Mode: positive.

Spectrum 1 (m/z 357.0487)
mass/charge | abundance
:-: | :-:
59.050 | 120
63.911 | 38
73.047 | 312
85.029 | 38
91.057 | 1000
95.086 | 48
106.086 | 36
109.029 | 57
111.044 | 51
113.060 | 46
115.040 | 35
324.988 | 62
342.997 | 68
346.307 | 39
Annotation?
Low-mass fragments fit 111.044 C6H7O2+, 109.029 C6H5O2+, 59.050 C3H7O+. Eluted at 4.6 min.

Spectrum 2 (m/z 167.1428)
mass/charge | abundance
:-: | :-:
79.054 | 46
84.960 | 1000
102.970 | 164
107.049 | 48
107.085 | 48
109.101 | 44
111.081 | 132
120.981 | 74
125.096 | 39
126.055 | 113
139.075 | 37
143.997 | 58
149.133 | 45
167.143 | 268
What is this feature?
The ion is C11H19O+. This ion alone may not settle the call. Much of the strong signal is not assigned to this ion. Eluted at 4.8 min.

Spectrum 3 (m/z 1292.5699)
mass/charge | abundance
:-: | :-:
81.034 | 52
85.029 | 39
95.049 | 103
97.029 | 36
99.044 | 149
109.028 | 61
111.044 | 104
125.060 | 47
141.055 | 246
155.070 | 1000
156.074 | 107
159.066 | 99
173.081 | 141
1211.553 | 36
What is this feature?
Low-mass fragments fit 155.070 C8H11O3+, 141.055 C7H9O3+, 111.044 C6H7O2+, 109.028 C6H5O2+, 95.049 C6H7O+, 81.034 C5H5O+. Eluted at 5.0 min.

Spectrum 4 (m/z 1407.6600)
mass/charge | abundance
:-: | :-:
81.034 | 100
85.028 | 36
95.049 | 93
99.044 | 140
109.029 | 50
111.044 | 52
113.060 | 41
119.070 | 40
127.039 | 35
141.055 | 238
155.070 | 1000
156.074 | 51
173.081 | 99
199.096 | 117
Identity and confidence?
Low-mass fragments fit 155.070 C8H11O3+, 141.055 C7H9O3+, 109.029 C6H5O2+, 99.044 C5H7O2+, 95.049 C6H7O+, 81.034 C5H5O+. Eluted at 5.1 min.

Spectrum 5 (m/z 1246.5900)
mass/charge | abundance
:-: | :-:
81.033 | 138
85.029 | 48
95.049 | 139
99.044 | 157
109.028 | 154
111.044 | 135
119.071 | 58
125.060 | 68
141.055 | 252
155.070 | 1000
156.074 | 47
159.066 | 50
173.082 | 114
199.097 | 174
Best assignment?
Low-mass fragments fit 155.070 C8H11O3+, 141.055 C7H9O3+, 125.060 C7H9O2+, 119.071 C5H11O3+, 111.044 C6H7O2+, 109.028 C6H5O2+, 99.044 C5H7O2+, 95.049 C6H7O+, 81.033 C5H5O+. Eluted at 5.1 min.

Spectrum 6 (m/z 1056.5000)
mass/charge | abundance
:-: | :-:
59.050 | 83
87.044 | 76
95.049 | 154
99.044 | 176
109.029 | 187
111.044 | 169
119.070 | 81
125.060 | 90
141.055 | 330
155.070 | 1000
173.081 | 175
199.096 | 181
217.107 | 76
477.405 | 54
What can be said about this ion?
Low-mass fragments fit 155.070 C8H11O3+, 141.055 C7H9O3+, 125.060 C7H9O2+, 119.070 C5H11O3+, 111.044 C6H7O2+, 109.029 C6H5O2+, 99.044 C5H7O2+, 95.049 C6H7O+, 87.044 C4H7O2+, 59.050 C3H7O+. Eluted at 5.2 min.

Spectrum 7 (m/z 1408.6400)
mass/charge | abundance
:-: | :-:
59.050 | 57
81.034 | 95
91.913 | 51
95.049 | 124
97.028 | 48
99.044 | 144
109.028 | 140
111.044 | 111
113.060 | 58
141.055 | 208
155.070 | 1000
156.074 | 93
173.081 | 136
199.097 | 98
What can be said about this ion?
Low-mass fragments fit 155.070 C8H11O3+, 141.055 C7H9O3+, 113.060 C6H9O2+, 111.044 C6H7O2+, 109.028 C6H5O2+, 99.044 C5H7O2+, 95.049 C6H7O+, 81.034 C5H5O+, 59.050 C3H7O+. Eluted at 5.2 min.

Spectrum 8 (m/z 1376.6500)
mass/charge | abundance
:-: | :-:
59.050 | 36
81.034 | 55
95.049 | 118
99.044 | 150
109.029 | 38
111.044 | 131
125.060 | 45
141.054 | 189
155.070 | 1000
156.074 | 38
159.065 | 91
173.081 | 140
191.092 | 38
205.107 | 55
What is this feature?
Low-mass fragments fit 155.070 C8H11O3+, 99.044 C5H7O2+, 95.049 C6H7O+, 81.034 C5H5O+. Eluted at 5.2 min.

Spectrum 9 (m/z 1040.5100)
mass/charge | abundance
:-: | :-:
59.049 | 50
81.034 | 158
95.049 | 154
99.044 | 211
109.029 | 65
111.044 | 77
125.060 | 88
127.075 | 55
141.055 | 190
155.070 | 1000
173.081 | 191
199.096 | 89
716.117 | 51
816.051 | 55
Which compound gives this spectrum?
Low-mass fragments fit 155.070 C8H11O3+, 141.055 C7H9O3+, 125.060 C7H9O2+, 109.029 C6H5O2+, 99.044 C5H7O2+, 81.034 C5H5O+, 59.049 C3H7O+. Eluted at 5.2 min.

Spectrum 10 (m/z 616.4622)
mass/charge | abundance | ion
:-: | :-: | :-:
57.034 | 73 | C3H5O+
59.050 | 1000 | C3H7O+
81.034 | 71 | C5H5O+
87.044 | 53 | C4H7O2+
89.060 | 53 | C4H9O2+
99.044 | 76 | C5H7O2+
111.044 | 54 | C6H7O2+
117.091 | 412 | C6H13O2+
145.124 | 51 | 
155.071 | 531 | C8H11O3+
156.074 | 52 | 
173.082 | 60 | C8H13O4+
175.133 | 102 | C9H19O3+
233.176 | 50 | C12H25O4+
What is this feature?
Likely PPG (10), CC(O)COC(C)COC(C)COC(C)COC(C)COC(C)COC(C)COC(C)COC(C)COC(C)CO (C30H62O11, [M+NH4]+). Class: Organooxygen compounds. Eluted at 5.3 min.
Chance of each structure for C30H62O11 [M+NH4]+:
PPG (10), CC(O)COC(C)COC(C)COC(C)COC(C)COC(C)COC(C)COC(C)COC(C)COC(C)CO 0.76
CC(O)COC(C)COC(C)COC(C)COC(C)COCC(C)OCC(C)OCC(C)OCC(C)OCC(C)O 0.06
something else 0.18

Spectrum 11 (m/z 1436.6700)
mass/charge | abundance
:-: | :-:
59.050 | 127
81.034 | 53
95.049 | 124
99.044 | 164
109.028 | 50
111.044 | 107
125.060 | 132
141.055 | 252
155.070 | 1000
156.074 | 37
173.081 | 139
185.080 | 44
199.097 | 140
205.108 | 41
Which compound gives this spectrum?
Low-mass fragments fit 155.070 C8H11O3+, 141.055 C7H9O3+, 125.060 C7H9O2+, 111.044 C6H7O2+, 109.028 C6H5O2+, 99.044 C5H7O2+, 95.049 C6H7O+, 81.034 C5H5O+, 59.050 C3H7O+. Eluted at 5.4 min.

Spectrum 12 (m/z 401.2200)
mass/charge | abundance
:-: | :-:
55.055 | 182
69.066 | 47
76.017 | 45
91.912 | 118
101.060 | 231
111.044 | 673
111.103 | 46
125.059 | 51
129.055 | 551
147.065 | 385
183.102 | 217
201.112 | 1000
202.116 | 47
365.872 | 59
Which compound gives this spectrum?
The ion at 201.112 would be the monomer if this is a proton-bound dimer. Candidate ion formulas, none certain: C19H34N2O5P+, score 0.09. Low-mass fragments fit 129.055 C6H9O3+, 101.060 C5H9O2+, 55.055 C4H7+. Eluted at 5.4 min.

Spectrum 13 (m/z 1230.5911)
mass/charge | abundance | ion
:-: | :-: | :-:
59.050 | 64 | C3H7O+
81.034 | 56 | C5H5O+
87.044 | 124 | C4H7O2+
95.049 | 145 | C6H7O+
99.044 | 186 | C5H7O2+
109.028 | 57 | C6H5O2+
111.044 | 177 | C6H7O2+
125.060 | 125 | C7H9O2+
127.075 | 45 | C7H11O2+
141.055 | 209 | C7H9O3+
155.070 | 1000 | C8H11O3+
159.066 | 45 | C7H11O4+
173.082 | 69 | C8H13O4+
199.097 | 61 | C10H15O4+
Identity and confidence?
Best ion formula, uncertain: C59H92NO26+. Eluted at 5.4 min.

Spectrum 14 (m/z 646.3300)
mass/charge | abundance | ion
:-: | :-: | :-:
59.049 | 110 | C3H7O+
81.034 | 260 | C5H5O+
87.044 | 132 | C4H7O2+
95.049 | 117 | C6H7O+
99.044 | 238 | C5H7O2+
109.028 | 100 | C6H5O2+
113.060 | 82 | C6H9O2+
125.060 | 100 | C7H9O2+
127.075 | 100 | C7H11O2+
141.055 | 347 | C7H9O3+
143.070 | 85 | C7H11O3+
155.070 | 1000 | C8H11O3+
173.081 | 81 | C8H13O4+
199.096 | 114 | C10H15O4+
Annotation?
Best ion formula, uncertain: C27H52NO16+. Eluted at 5.5 min.

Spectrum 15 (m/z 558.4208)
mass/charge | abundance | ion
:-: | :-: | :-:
57.070 | 197 | C4H9+
71.086 | 459 | C5H11+
85.101 | 306 | C6H13+
87.044 | 54 | C4H7O2+
89.060 | 1000 | C4H9O2+
110.874 | 65 | 
133.086 | 447 | C6H13O3+
141.055 | 62 | C7H9O3+
155.071 | 134 | C8H11O3+
177.112 | 67 | C8H17O4+
218.850 | 60 | 
412.426 | 56 | 
523.421 | 61 | 
What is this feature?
[M+NH4]+ of C27H56O10; best candidate, uncertain: CCCCCCCCCOCCOCCOCCOCCOCCOCCOCCOCCOCCO. Class: Organooxygen compounds. Eluted at 5.8 min.
Chance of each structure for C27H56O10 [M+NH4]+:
CCCCCCCCCOCCOCCOCCOCCOCCOCCOCCOCCOCCO 0.53
something else 0.47

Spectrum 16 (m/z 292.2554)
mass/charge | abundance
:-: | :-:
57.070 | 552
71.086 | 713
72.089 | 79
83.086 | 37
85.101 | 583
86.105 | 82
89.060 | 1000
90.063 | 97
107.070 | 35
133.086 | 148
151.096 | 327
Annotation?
Likely formula C16H34O4 ([M+H]+, ion C16H35O4+). What was isolated is the M+1 isotope of that ion. Eluted at 6.1 min.

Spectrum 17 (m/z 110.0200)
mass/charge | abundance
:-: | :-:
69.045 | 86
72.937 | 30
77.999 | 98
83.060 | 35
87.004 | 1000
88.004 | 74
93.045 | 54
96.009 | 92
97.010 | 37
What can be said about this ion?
Not annotated. Eluted at 8.8 min.

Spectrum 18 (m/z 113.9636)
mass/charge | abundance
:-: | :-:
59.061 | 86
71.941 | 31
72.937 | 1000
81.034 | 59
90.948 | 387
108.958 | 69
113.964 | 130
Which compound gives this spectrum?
Reads as iron adduct ion (FeC2H4NO+). Eluted at 11.8 min.

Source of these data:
Source: Homo sapiens
Acquired on: Q Exactive
Study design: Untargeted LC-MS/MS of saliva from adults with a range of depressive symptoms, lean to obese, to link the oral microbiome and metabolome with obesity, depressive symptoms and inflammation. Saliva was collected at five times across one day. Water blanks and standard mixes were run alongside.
Time: 16:00 h
Material: saliva
Extract: 80% methanol
Title: SEED - Saliva Dataset
MassIVE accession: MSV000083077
